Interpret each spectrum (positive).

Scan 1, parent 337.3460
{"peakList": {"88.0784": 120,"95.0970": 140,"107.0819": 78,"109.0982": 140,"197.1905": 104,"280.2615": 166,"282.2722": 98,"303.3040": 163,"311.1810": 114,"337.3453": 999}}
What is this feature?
Tentative composition C23H45O+. A better scan would help confirm this. Observed at 8.7 min.

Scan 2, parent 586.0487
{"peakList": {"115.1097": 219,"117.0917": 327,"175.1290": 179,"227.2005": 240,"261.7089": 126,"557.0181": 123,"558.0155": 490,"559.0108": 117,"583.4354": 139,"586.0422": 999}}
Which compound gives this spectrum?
Losses from the precursor: C2H4 to 558.0155. Low-mass fragments fit 117.0917 C6H13O2+. Observed at 8.7 min.

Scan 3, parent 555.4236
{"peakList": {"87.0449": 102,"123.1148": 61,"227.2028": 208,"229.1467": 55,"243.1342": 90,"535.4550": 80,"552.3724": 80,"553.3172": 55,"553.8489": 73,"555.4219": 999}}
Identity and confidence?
The ion is C30H60NaO7+. A better scan would help confirm this. Observed at 8.7 min.

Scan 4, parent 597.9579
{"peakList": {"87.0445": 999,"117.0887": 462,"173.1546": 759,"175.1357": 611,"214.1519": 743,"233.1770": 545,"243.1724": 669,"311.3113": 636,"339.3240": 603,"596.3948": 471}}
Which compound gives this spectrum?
Low-mass fragments fit 87.0445 C4H7O2+. Observed at 8.7 min.

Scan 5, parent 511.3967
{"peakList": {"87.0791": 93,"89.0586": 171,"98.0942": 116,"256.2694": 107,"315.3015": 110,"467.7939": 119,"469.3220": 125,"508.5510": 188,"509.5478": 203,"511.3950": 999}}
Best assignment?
Tentative composition C28H56NaO6+. A better scan would help confirm this. Observed at 8.7 min.

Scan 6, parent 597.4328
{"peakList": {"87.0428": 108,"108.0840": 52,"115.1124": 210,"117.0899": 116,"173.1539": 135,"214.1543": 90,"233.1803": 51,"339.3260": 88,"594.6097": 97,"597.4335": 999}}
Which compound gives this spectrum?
Tentative composition C32H62NaO8+. This ion alone may not settle the call. Observed at 8.7 min.

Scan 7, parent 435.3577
{"peakList": {"98.9838": [999, "H4O4P+"],"116.9923": 42,"267.1717": [108, "C12H28O4P+"],"433.2989": 107}}
Best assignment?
Tentatively Tris(2-ethylhexyl)phosphate, CCCCC(CC)COP(=O)(OCC(CC)CCCC)OCC(CC)CCCC (C24H51O4P, [M+H]+). Class: Organic phosphoric acids and derivatives. A better scan would help confirm this. Confidence 0.62. Observed at 8.8 min.
Possible structures for C24H51O4P [M+H]+ (probability): 0.62 Tris(2-ethylhexyl)phosphate, CCCCC(CC)COP(=O)(OCC(CC)CCCC)OCC(CC)CCCC; 0.07 dodecyl dihexyl phosphate, CCCCCCCCCCCCOP(=O)(OCCCCCC)OCCCCCC; 0.05 trioctyl phosphate, CCCCCCCCOP(=O)(OCCCCCCCC)OCCCCCCCC; 0.03 didodecyl hydrogen phosphate, CCCCCCCCCCCCOP(=O)(O)OCCCCCCCCCCCC; 0.23 none of these

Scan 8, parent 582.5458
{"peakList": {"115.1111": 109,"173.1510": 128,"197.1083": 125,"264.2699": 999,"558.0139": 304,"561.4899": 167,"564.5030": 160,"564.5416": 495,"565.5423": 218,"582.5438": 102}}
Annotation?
The ion is C36H72NO4+. Observed at 8.9 min.

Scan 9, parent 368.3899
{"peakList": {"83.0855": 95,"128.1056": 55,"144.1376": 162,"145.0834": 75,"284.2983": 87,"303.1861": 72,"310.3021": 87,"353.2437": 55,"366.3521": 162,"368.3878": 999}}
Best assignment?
Tentative composition C24H50NO+. A better scan would help confirm this. Observed at 9.0 min.

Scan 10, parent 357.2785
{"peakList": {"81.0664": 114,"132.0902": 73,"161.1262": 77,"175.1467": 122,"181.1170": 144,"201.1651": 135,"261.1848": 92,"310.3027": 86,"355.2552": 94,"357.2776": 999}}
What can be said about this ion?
Tentative composition C24H37O2+. Observed at 9.0 min.

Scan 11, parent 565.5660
{"peakList": {"81.0339": [186, "C5H5O+"],"117.0891": 177,"244.1674": 217,"282.2785": [800, "C18H36NO+"],"310.3098": [999, "C20H40NO+"],"311.3153": 254,"380.2388": 131,"458.8045": 241,"563.3870": 159,"565.5687": [464, "precursor"]}}
What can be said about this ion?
Tentative composition C36H73N2O2+. Confidence 0.62. Observed at 9.0 min.
Possible structures for C36H72N2O2 [M+H]+ (probability): 0.20 N-[2-(hexadecanoylamino)ethyl]octadecanamide, CCCCCCCCCCCCCCCCCC(=O)NCCNC(=O)CCCCCCCCCCCCCCC; 0.12 N-[4-(hexadecanoylamino)butyl]hexadecanamide, CCCCCCCCCCCCCCCC(=O)NCCCCNC(=O)CCCCCCCCCCCCCCC; 0.68 none of these

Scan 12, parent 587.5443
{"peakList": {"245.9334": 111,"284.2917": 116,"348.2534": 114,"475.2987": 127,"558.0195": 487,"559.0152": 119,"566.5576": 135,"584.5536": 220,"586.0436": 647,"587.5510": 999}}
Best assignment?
Tentative composition C35H72NO5+. The selected precursor is its M+1 isotope peak. Observed at 9.1 min.

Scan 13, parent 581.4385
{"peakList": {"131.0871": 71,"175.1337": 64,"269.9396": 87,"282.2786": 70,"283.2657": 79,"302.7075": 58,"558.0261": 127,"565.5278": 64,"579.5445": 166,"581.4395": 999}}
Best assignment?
Tentative composition C32H62NaO7+. A better scan would help confirm this. Observed at 9.3 min.

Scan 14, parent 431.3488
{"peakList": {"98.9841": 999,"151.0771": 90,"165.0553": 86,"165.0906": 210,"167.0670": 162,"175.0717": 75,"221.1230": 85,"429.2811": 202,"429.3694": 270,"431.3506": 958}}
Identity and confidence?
Tentative composition C28H47O3+. A better scan would help confirm this. Much of the strong signal is not assigned to this ion. Observed at 9.3 min.

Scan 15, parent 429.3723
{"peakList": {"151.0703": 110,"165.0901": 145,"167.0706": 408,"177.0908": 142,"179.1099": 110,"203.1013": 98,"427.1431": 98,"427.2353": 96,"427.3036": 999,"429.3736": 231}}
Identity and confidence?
The ion is C29H49O2+. A better scan would help confirm this. Much of the strong signal is not assigned to this ion. Observed at 9.3 min.

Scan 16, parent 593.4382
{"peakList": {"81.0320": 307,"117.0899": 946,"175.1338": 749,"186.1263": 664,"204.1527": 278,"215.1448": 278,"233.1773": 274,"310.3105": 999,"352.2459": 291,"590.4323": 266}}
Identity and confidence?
Tentative composition C30H61N2O9+. A better scan would help confirm this. Observed at 9.4 min.

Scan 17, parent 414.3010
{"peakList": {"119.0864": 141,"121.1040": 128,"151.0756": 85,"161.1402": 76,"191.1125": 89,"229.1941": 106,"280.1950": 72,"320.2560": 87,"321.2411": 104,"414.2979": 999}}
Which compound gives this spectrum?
Tentative composition C26H40NO3+. A better scan would help confirm this. Observed at 9.4 min.

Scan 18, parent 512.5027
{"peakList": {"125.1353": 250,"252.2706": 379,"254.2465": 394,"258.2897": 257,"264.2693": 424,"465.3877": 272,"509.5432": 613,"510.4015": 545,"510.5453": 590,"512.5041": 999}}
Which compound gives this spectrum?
Tentative composition C32H66NO3+. Much of the strong signal is not assigned to this ion. Observed at 9.4 min.

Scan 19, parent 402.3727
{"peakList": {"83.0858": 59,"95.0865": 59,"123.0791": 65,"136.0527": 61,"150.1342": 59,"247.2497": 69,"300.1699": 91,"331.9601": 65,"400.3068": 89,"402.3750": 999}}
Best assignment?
Tentative composition C27H48NO+. A better scan would help confirm this. Observed at 9.4 min.

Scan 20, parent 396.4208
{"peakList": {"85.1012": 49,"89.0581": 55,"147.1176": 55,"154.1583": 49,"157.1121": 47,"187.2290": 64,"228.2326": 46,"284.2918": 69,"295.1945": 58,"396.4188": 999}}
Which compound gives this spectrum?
Tentative composition C26H54NO+. A better scan would help confirm this. Observed at 9.4 min.

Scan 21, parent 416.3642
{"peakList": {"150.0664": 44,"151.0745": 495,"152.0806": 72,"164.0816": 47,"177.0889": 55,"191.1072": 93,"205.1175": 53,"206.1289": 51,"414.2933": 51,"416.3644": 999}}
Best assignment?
Formula candidates: C26H46N3O+ (score 0.11, explains 42%). Observed at 9.5 min.

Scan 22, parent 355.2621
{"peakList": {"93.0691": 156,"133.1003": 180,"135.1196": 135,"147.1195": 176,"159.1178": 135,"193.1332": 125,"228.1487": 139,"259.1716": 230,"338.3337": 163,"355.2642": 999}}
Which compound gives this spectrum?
The ion is C24H35O2+. A better scan would help confirm this. Observed at 9.5 min.

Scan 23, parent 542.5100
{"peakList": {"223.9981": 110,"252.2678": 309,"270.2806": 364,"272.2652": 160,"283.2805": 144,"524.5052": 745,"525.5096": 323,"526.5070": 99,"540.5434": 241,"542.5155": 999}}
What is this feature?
Tentative composition C33H68NO4+. A better scan would help confirm this. Observed at 9.5 min.

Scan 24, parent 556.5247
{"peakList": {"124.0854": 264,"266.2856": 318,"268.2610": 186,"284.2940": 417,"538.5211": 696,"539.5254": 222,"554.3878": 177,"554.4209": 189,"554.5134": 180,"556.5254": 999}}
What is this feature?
Unknown. Observed at 9.5 min.

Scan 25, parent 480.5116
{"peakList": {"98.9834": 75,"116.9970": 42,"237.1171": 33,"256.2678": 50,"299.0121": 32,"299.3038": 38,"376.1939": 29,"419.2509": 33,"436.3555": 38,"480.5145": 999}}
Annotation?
Tentative composition C32H66NO+. A better scan would help confirm this. Observed at 9.6 min.

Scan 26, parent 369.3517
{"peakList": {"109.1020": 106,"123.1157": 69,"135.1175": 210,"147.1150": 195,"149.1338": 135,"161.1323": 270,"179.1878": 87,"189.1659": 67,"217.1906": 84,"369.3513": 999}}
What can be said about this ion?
Tentatively Cholesterol, CC(C)CCCC(C)C1CCC2C3CC=C4CC(O)CCC4(C)C3CCC12C or a related isomer (C27H46O, [M+H-H2O]+). Observed at 9.7 min.

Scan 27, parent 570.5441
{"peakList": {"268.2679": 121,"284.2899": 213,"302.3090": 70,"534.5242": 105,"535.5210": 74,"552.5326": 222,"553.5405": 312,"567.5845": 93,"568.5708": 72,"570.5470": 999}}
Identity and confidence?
Tentatively the lipid Cer 35:0;O3 (C35H71NO4, [M+H]+). Observed at 9.7 min.

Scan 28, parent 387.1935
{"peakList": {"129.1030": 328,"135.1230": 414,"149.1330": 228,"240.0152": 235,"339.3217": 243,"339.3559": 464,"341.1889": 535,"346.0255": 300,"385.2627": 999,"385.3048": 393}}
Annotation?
Losses from the precursor: CH2O2 to 341.1889. Low-mass fragments fit 149.1330 C11H17+, 129.1030 C6H13N2O+. Observed at 9.7 min.

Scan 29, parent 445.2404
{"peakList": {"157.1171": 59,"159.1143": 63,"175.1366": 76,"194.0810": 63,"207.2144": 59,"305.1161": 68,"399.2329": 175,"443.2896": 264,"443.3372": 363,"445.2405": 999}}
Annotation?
Tentative composition C27H30FN4O+. A better scan would help confirm this. Observed at 9.7 min.

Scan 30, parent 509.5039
{"peakList": {"117.0891": 86,"226.2209": 190,"253.2633": [148, "C16H33N2+"],"254.2471": [735, "C16H32NO+"],"271.2702": 204,"281.2915": 191,"282.2787": [331, "C18H36NO+"],"283.2790": 100,"299.3058": [134, "C18H39N2O+"],"509.5066": [999, "precursor"]}}
Best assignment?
Ion C32H65N2O2+, likely [M+H]+ of C32H64N2O2; structure open. Confidence 0.75. Observed at 9.8 min.

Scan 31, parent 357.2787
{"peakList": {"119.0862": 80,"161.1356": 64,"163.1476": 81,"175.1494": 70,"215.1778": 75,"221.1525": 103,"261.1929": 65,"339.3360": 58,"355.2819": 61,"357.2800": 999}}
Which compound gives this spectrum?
The ion is C24H37O2+. Observed at 9.8 min.

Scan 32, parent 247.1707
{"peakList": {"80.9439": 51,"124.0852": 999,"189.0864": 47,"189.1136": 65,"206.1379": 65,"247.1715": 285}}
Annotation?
Tentative composition C16H23O2+. A better scan would help confirm this. Much of the strong signal is not assigned to this ion. Observed at 9.8 min.

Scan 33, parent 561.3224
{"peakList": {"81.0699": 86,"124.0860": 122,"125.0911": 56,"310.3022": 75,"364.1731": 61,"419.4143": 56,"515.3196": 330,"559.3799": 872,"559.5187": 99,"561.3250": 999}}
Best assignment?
Low-mass fragments fit 124.0860 C6H10N3+, 81.0699 C6H9+. Observed at 9.9 min.

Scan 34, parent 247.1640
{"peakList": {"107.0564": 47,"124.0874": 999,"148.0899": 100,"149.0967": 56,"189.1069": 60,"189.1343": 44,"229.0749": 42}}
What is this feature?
The ion at 124.0874 would be the monomer if this is a proton-bound dimer. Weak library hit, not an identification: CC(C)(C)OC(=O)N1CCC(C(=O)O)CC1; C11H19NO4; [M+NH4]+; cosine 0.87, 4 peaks. Formula candidates: C11H23N2O4+ (score 0.16, explains 51%). Observed at 9.9 min.

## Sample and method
Sample origin: Homo sapiens
MS platform: maXis
Study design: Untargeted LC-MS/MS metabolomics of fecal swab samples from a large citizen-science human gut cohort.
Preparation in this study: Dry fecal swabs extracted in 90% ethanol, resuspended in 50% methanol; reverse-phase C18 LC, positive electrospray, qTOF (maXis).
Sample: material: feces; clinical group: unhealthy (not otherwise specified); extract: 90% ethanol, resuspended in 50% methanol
Title: AmericanGut3K dataset
